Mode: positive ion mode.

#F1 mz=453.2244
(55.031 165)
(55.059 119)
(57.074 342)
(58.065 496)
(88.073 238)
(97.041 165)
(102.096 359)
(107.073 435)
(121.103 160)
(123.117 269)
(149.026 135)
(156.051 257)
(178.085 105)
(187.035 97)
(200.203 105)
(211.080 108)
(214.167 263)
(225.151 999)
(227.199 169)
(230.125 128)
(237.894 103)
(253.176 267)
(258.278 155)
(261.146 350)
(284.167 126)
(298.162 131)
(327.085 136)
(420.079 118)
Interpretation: Small ions: 123.117 C9H15+, 58.065 C3H8N+. No formula scored well. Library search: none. Retention time: 2.8 min.

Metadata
Organism: Antarctic bacteria
Instrument: Agilent QTOF
Medium: ISP2
Treatment: sodium nitroprusside (SNP)
Data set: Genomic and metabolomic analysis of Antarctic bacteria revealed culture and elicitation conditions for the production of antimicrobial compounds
